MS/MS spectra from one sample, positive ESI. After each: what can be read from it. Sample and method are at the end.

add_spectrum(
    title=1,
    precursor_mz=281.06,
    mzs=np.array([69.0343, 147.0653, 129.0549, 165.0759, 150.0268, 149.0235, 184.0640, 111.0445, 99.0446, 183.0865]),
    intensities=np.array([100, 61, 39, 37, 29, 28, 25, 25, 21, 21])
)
Low-mass fragments fit 111.0445 C6H7O2+, 99.0446 C5H7O2+, 69.0343 C4H5O+. RT 4.5 min.

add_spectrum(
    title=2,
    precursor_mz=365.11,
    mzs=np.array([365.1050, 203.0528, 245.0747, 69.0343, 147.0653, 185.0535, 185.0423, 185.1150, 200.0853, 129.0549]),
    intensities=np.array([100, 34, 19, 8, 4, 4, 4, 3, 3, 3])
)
Low-mass fragments fit 129.0549 C6H9O3+, 69.0343 C4H5O+. RT 4.5 min.

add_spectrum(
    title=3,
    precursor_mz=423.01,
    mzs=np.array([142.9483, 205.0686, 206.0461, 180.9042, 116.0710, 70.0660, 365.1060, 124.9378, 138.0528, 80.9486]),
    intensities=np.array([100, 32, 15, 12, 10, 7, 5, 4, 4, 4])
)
Low-mass fragments fit 116.0710 C5H10NO2+, 70.0660 C4H8N+. RT 4.9 min.

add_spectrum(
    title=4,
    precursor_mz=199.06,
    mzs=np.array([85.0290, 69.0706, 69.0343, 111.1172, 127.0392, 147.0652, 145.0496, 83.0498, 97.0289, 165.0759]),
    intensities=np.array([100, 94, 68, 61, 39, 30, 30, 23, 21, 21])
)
Low-mass fragments fit 97.0289 C5H5O2+, 85.0290 C4H5O2+, 83.0498 C5H7O+, 69.0706 C5H9+, 69.0343 C4H5O+. RT 5.0 min.

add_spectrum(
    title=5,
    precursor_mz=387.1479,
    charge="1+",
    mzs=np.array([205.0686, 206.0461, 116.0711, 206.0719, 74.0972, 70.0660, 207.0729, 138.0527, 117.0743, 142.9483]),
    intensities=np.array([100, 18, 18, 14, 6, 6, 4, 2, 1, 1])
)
Low-mass fragments fit 116.0711 C5H10NO2+, 74.0972 C4H12N+, 70.0660 C4H8N+. RT 4.9 min.

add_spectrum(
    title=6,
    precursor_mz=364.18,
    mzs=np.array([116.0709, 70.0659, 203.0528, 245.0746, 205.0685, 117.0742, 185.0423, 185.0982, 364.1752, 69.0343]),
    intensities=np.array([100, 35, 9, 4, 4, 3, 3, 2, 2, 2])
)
Low-mass fragments fit 116.0709 C5H10NO2+, 70.0659 C4H8N+. RT 4.8 min.

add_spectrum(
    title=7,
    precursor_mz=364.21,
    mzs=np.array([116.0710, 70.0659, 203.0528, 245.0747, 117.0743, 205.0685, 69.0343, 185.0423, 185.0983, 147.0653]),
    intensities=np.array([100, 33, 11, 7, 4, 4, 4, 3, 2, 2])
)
Low-mass fragments fit 116.0710 C5H10NO2+, 70.0659 C4H8N+. RT 4.8 min.

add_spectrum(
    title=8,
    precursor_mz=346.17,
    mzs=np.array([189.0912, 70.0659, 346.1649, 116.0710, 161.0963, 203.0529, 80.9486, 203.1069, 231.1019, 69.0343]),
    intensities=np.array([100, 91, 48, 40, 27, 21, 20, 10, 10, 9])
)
Low-mass fragments fit 116.0710 C5H10NO2+, 70.0659 C4H8N+, 69.0343 C4H5O+. RT 4.9 min.

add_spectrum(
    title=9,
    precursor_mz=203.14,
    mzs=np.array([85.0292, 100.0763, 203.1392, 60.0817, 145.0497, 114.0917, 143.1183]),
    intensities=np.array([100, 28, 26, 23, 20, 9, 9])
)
Low-mass fragments fit 143.1183 C7H15N2O+, 114.0917 C6H12NO+, 100.0763 C5H10NO+, 85.0292 C4H5O2+, 60.0817 C3H10N+. RT 4.4 min.

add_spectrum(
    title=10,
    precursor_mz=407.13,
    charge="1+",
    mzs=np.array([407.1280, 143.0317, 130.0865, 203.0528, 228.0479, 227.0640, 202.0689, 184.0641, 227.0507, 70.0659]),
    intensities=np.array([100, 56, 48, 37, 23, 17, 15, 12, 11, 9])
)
Low-mass fragments fit 130.0865 C6H12NO2+, 70.0659 C4H8N+. RT 4.5 min.

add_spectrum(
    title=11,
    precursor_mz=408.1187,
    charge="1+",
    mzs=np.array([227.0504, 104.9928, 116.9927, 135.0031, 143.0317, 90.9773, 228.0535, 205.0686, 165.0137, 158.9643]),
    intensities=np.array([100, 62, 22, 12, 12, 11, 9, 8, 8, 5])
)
Unknown. RT 4.3 min.

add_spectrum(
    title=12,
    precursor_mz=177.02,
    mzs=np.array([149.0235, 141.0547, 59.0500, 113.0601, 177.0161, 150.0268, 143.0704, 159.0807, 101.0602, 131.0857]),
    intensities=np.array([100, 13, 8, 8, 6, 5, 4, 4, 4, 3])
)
Unassigned. RT 4.9 min.

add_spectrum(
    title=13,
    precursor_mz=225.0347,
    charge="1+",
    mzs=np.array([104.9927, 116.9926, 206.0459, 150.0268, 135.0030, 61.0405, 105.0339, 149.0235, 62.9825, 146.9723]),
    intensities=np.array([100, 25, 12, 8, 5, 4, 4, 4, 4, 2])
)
Unassigned. RT 4.4 min.

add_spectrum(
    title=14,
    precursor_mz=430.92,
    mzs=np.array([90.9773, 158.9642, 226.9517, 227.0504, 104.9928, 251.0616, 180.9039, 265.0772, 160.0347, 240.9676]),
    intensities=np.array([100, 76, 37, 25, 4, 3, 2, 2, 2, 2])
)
Reads as inorganic or metal-containing ion. RT 4.2 min.

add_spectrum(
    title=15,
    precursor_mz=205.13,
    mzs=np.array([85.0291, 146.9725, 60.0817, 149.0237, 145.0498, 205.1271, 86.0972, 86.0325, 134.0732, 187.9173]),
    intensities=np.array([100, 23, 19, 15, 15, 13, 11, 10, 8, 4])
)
Low-mass fragments fit 86.0972 C5H12N+, 60.0817 C3H10N+. RT 4.6 min.

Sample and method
Organism: Aspergillus aculeatus
Acquired on: Q Exactive
Project: FAC-MS A terreus
